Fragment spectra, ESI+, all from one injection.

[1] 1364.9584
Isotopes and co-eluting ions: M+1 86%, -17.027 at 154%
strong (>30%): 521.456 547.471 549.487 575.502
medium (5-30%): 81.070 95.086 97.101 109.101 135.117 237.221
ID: Ion formula probably C73H140NO17P2+. This ion alone may not settle the call. Some main peaks are unassigned, so the spectrum may be mixed. Retention time: 15.9 min. CE 25.

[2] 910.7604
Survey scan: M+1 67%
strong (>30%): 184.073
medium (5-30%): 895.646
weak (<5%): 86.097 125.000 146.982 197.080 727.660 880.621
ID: A weak lead: PC O-46:3, C54H104NO7P, [M+H]+. Estimated probability 0.64. Retention time: 15.9 min. CE 25.
Peaks:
  184.073: C5H15NO4P+
  86.097: C5H12N+

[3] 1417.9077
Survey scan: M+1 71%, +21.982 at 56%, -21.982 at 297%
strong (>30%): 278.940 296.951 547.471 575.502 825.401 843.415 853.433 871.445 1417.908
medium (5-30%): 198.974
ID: Ion formula probably C77H136NaO17P2+. Some main peaks are unassigned, so the spectrum may be mixed. Retention time: 15.9 min. CE 25.

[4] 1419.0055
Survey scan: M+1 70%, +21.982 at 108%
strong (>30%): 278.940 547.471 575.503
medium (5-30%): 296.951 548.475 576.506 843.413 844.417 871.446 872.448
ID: Unknown. Retention time: 15.9 min. CE 25.

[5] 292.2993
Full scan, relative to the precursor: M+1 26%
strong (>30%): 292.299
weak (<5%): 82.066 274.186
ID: Ion formula probably C20H38N+. Estimated probability 0.55. Retention time: 15.9 min. CE 25.
Peaks:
  292.299: C20H38N+ (precursor)
  82.066: C5H8N+

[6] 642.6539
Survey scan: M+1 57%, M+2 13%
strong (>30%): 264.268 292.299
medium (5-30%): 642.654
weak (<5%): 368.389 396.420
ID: A weak lead: Cer 44:1;O2, C44H87NO3, [M+H-2H2O]+. This ion alone may not settle the call. Estimated probability 0.54. Retention time: 15.9 min. CE 25.
Peaks:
  642.654: C44H84NO+ (precursor)
  292.299: C20H38N+
  264.268: C18H34N+

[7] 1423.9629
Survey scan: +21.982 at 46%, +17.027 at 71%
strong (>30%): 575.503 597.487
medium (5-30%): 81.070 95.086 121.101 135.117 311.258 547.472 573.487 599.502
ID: Ion formula probably C79H141O17P2+. Some main peaks are unassigned, so the spectrum may be mixed. Retention time: 15.9 min. CE 25.

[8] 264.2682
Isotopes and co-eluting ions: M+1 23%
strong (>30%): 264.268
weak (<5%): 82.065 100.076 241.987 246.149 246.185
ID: Ion formula C18H34N+; adduct and structure open. A better scan would help confirm this. Retention time: 15.9 min. CE 25.

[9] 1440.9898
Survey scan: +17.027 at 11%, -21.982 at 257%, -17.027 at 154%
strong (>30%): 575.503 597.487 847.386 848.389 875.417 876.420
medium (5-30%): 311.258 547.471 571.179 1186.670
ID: Ion formula probably C79H144NO17P2+. A better scan would help confirm this. Some main peaks are unassigned, so the spectrum may be mixed. Retention time: 15.9 min. CE 25.

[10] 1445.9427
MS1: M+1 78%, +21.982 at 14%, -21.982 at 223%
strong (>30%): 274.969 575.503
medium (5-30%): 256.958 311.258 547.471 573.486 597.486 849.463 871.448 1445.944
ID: Ion formula probably C79H140NaO17P2+. This ion alone may not settle the call. Some main peaks are unassigned, so the spectrum may be mixed. Retention time: 15.9 min. CE 25.

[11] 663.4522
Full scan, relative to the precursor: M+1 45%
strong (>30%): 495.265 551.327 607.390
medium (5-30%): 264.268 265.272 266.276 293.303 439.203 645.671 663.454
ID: Ion formula probably C42H64O4P+. The call may need more than this one scan. Estimated probability 0.75. Retention time: 16.0 min. CE 25.
Peaks:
  663.454: C42H64O4P+ (precursor)
  607.390: C38H56O4P+
  551.327: C34H48O4P+
  495.265: C30H40O4P+
  439.203: C26H32O4P+
Structure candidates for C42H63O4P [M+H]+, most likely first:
  36% Tris(2,4-di-tert-butylphenyl)phosphate, CC(C)(C)c1ccc(OP(=O)(Oc2ccc(C(C)(C)C)cc2C(C)(C)C)Oc2ccc(C(C)(C)C)cc2C(C)(C)C)c(C(C)(C)C)c1
  8% tris(3,5-ditert-butylphenyl) phosphate, CC(C)(C)c1cc(OP(=O)(Oc2cc(C(C)(C)C)cc(C(C)(C)C)c2)Oc2cc(C(C)(C)C)cc(C(C)(C)C)c2)cc(C(C)(C)C)c1
  56% other

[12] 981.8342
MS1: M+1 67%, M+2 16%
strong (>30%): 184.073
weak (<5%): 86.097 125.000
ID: Likely formula C58H110NO7P ([M+NH4]+, ion C58H114N2O7P+). Estimated probability 0.88. Retention time: 16.0 min. CE 25.
Peaks:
  184.073: C5H15NO4P+
  86.097: C5H12N+

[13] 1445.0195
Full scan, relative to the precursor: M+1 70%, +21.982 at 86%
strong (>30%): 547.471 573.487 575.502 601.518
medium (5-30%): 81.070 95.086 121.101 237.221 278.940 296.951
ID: Ion formula C79H148NO17P2+; adduct and structure open. Some main peaks are unassigned, so the spectrum may be mixed. Retention time: 16.0 min. CE 25.

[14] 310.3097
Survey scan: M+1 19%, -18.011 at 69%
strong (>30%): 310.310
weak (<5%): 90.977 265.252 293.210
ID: Ion formula probably C20H40NO+. Retention time: 16.0 min. CE 25.

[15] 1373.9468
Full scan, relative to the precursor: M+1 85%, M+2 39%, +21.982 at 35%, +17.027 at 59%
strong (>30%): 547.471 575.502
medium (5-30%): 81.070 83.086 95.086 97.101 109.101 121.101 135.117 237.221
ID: Ion formula C75H139O17P2+; adduct and structure open. Some main peaks are unassigned, so the spectrum may be mixed. Retention time: 16.0 min. CE 25.

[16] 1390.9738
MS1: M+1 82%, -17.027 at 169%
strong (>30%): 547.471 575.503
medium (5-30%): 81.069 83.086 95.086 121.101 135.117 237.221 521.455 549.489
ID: Ion formula C75H142NO17P2+; adduct and structure open. Some main peaks are unassigned, so the spectrum may be mixed. Retention time: 16.0 min. CE 25.

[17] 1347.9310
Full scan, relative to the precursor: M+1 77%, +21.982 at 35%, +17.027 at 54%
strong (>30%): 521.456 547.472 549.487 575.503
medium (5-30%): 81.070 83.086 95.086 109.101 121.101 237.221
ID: Ion formula probably C73H137O17P2+. Some main peaks are unassigned, so the spectrum may be mixed. Retention time: 16.0 min. CE 25.

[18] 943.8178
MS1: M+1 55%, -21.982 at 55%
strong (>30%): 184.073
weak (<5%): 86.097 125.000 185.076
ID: Ion formula probably C55H112N2O7P+. Estimated probability 0.56. Retention time: 16.0 min. CE 25.
Peaks:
  184.073: C5H15NO4P+

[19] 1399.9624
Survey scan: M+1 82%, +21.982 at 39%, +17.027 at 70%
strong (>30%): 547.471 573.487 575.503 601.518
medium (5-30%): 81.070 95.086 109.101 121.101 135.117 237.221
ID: Ion formula probably C77H141O17P2+. Some main peaks are unassigned, so the spectrum may be mixed. Retention time: 16.0 min. CE 25.

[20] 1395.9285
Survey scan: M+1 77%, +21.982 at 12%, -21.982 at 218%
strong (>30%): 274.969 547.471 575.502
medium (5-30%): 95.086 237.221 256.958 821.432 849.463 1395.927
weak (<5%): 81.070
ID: Likely formula C75H138O17P2 ([M+Na]+, ion C75H138NaO17P2+). Some main peaks are unassigned, so the spectrum may be mixed. Retention time: 16.0 min. CE 25.

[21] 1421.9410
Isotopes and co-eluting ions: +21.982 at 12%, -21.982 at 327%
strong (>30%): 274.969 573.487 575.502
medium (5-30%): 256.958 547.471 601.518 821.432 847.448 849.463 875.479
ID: Ion formula probably C77H140NaO17P2+. This ion alone may not settle the call. Some main peaks are unassigned, so the spectrum may be mixed. Retention time: 16.0 min. CE 25.

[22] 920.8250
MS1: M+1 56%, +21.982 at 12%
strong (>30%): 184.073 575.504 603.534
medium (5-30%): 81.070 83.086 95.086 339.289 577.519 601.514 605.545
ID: Fragments with one fitting formula: 95.086 C7H11+, 83.086 C6H11+. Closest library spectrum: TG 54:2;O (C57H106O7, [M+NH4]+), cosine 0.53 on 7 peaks; too weak to name it. Retention time: 16.0 min. CE 25.

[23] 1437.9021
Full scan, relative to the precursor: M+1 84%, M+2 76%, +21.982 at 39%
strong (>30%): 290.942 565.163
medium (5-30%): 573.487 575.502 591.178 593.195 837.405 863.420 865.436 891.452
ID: No annotation. Retention time: 16.0 min. CE 25.

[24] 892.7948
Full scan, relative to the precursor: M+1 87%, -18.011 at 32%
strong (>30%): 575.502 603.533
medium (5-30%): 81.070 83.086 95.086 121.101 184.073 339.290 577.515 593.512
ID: Ion formula probably C55H106NO7+. Retention time: 16.0 min. CE 25.
Peaks:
  603.533: C39H71O4+
  575.502: C37H67O4+
  339.290: C21H39O3+
  184.073: C9H12O4+•
  121.101: C9H13+
  95.086: C7H11+
  83.086: C6H11+
  81.070: C6H9+

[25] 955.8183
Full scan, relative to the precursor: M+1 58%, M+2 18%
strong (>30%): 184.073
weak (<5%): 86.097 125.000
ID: Likely formula C56H108NO7P ([M+NH4]+, ion C56H112N2O7P+). Estimated probability 0.86. Retention time: 16.0 min. CE 25.
Peaks:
  184.073: C5H15NO4P+

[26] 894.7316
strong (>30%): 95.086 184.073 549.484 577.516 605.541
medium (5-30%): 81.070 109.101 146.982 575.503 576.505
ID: Fragments with one fitting formula: 109.101 C8H13+, 95.086 C7H11+, 81.070 C6H9+. The spectrum may be mixed. Retention time: 16.1 min. CE 25.

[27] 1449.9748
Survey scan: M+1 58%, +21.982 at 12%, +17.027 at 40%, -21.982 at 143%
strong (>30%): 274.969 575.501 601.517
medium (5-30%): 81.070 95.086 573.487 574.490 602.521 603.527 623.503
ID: Ion formula probably C79H144NaO17P2+. Some main peaks are unassigned, so the spectrum may be mixed. Retention time: 16.1 min. CE 25.

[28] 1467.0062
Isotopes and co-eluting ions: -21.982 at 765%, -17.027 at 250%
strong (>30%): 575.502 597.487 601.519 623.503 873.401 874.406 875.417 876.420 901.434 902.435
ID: Ion formula probably C81H146NO17P2+. Some main peaks are unassigned, so the spectrum may be mixed. Retention time: 16.1 min. CE 25.

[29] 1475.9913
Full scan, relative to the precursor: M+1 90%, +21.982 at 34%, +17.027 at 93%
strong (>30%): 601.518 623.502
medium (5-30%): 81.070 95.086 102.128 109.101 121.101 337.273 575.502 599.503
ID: Ion formula probably C81H146NaO17P2+. This ion alone may not settle the call. Some main peaks are unassigned, so the spectrum may be mixed. Retention time: 16.1 min. CE 25.

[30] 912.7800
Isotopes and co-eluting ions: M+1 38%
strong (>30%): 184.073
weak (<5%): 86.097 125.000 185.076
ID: Likely formula C54H106NO7P ([M+H]+, ion C54H107NO7P+). Estimated probability 0.86. Retention time: 16.1 min. CE 25.
Peaks:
  184.073: C5H15NO4P+
  86.097: C5H12N+

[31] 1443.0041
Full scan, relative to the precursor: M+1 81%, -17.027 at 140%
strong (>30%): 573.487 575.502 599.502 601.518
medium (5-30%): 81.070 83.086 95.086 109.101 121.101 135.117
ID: Ion formula C79H146NO17P2+; adduct and structure open. Some main peaks are unassigned, so the spectrum may be mixed. Retention time: 16.1 min. CE 25.

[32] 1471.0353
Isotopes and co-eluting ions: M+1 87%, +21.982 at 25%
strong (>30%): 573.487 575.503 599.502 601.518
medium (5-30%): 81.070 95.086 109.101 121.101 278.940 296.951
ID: Ion formula probably C81H150NO17P2+. Some main peaks are unassigned, so the spectrum may be mixed. Retention time: 16.1 min. CE 25.

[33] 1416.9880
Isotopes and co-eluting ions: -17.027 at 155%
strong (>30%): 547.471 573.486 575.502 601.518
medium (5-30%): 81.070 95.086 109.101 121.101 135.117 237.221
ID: Ion formula probably C77H144NO17P2+. Some main peaks are unassigned, so the spectrum may be mixed. Retention time: 16.1 min. CE 25.

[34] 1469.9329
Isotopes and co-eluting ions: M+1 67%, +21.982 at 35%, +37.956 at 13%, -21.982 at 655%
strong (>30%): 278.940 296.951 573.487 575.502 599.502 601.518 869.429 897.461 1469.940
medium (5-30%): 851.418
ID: Unassigned. Retention time: 16.1 min. CE 25.

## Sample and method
Source: Homo sapiens
Mass spectrometer: ABI Sciex 6600 TripleTOF
Strain: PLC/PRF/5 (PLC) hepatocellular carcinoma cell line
Genotype: wild type
Material: Cultured cells
Sample: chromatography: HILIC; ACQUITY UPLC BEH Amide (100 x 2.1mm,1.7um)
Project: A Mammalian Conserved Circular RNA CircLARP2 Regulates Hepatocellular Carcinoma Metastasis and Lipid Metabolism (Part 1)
